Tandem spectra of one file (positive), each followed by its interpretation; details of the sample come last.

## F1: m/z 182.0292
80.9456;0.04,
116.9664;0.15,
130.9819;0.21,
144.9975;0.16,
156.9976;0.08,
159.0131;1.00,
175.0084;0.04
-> Likely inorganic or metal-containing ion. A better scan would help confirm this. tR 0.3 min.

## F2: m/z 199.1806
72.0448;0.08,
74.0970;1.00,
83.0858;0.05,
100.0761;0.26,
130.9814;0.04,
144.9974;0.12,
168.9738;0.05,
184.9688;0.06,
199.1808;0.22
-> Tentatively 3-cyclohexyl-1,1-diethylurea, CCN(CC)C(=O)NC1CCCCC1 or a related isomer (C11H22N2O, [M+H]+). tR 0.3 min.
Structure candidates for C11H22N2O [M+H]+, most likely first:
  3-cyclohexyl-1,1-diethylurea, CCN(CC)C(=O)NC1CCCCC1, p=0.27
  something else, p=0.73
Peaks:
  199.1808: C11H23N2O+ precursor
  100.0761: C5H10NO+ (C6H13N lost)
  83.0858: C6H11+
  74.0970: C4H12N+
  72.0448: C3H6NO+

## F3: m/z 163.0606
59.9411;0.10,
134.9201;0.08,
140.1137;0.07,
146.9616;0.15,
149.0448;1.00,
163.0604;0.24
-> Likely siloxane background ion. tR 0.3 min.

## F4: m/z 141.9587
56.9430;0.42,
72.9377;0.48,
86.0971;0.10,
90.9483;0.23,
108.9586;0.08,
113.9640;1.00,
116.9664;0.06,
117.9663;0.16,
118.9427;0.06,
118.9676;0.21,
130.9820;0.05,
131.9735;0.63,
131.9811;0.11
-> Likely inorganic or metal-containing ion. tR 0.4 min.

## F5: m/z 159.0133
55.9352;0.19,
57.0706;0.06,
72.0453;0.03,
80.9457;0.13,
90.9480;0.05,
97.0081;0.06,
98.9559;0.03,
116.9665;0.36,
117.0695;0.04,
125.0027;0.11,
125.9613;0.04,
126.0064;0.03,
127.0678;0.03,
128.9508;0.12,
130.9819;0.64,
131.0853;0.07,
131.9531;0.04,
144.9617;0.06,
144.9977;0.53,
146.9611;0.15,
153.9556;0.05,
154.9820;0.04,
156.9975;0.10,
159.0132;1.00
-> Likely inorganic or metal-containing ion. tR 0.4 min.

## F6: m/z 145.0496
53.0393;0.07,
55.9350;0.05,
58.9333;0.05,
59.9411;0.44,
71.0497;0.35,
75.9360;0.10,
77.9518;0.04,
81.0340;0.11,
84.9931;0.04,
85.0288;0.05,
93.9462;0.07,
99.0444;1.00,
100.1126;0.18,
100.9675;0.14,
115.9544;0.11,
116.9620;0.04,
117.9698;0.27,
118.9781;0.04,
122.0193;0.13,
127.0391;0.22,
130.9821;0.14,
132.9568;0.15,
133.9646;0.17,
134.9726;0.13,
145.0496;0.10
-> Ion formula C6H9O4+; adduct and structure open. May be an in-source fragment. Much of the strong signal is not assigned to this ion. tR 0.5 min.

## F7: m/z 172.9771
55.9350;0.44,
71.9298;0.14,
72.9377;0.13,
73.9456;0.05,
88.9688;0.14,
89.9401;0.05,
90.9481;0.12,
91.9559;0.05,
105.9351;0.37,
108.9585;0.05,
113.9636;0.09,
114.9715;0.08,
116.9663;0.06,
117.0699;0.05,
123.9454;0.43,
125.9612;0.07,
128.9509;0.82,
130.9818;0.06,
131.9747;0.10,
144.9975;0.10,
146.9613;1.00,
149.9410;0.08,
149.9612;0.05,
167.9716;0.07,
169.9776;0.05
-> Likely inorganic or metal-containing ion. tR 0.5 min.

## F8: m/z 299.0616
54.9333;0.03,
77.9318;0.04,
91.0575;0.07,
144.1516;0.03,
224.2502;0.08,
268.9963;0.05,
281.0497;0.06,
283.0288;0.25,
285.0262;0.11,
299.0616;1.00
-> Likely metal adduct ion. tR 0.6 min.

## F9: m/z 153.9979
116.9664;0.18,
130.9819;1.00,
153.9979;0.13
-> Likely inorganic or metal-containing ion. tR 0.7 min.

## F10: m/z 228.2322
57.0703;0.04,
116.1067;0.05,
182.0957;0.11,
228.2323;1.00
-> Likely formula C14H29NO ([M+H]+, ion C14H30NO+). tR 0.8 min.

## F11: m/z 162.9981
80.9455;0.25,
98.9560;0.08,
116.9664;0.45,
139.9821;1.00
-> Likely inorganic or metal-containing ion. tR 0.8 min.

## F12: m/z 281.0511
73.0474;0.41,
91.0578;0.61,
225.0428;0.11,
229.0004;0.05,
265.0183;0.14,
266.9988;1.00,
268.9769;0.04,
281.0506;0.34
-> Likely siloxane background ion. tR 0.8 min.

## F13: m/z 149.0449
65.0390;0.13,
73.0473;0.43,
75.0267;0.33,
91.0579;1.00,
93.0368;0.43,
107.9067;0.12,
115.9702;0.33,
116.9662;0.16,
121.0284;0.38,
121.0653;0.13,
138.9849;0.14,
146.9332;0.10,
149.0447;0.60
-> No confident formula. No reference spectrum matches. tR 0.8 min.

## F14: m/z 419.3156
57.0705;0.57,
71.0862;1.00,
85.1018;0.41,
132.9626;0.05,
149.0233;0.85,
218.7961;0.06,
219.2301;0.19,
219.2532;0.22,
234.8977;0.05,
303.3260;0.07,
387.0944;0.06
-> Likely formula C26H42O4 ([M+H]+, ion C26H43O4+). tR 0.9 min.
Structure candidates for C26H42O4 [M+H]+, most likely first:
  Diisononyl phthalate, CC(C)CCCCCCOC(=O)c1ccccc1C(=O)OCCCCCCC(C)C, p=0.30
  Bis(3,5,5-trimethylhexyl) phthalate, CC(CCOC(=O)c1ccccc1C(=O)OCCC(C)CC(C)(C)C)CC(C)(C)C, p=0.05
  bis(2,4-dimethylheptyl) benzene-1,2-dicarboxylate, CCCC(C)CC(C)COC(=O)c1ccccc1C(=O)OCC(C)CC(C)CCC, p=0.03
  something else, p=0.62
Peaks:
  149.0233: C8H5O3+
  85.1018: C6H13+
  71.0862: C5H11+
  57.0705: C4H9+

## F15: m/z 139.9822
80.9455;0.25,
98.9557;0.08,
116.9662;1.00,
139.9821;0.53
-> Likely inorganic or metal-containing ion. tR 1.0 min.

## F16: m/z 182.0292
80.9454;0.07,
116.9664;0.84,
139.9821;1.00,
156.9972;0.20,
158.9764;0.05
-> Likely inorganic or metal-containing ion. tR 1.0 min.

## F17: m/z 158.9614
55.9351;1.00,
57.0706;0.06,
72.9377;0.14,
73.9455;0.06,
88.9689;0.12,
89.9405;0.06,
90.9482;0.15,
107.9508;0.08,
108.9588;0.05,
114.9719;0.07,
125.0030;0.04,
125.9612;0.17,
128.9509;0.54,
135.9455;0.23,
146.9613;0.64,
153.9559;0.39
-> Likely inorganic or metal-containing ion. tR 1.1 min.

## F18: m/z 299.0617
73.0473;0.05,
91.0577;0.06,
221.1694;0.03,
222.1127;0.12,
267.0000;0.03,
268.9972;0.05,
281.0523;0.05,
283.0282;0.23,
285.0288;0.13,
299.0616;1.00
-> Likely metal adduct ion. tR 1.2 min.

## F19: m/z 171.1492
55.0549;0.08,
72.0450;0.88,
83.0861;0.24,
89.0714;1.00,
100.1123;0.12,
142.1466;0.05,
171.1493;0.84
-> Likely formula C9H18N2O ([M+H]+, ion C9H19N2O+). tR 1.2 min.
Structure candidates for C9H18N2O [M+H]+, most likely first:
  3-Cyclohexyl-1,1-dimethylurea, CN(C)C(=O)NC1CCCCC1, p=0.28
  something else, p=0.72
Peaks:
  171.1493: C9H19N2O+ precursor
  100.1123: C6H14N+ (C3H5NO lost)
  89.0714: C3H9N2O+ (C6H10 lost)
  83.0861: C6H11+ (C3H8N2O lost)
  72.0450: C3H6NO+ (C6H13N lost)
  55.0549: C4H7+

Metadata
Instrument: Q Exactive HF
Run type: blank
Method: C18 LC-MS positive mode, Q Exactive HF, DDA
Project: Botrytis-Bacillus - Interaction
Repository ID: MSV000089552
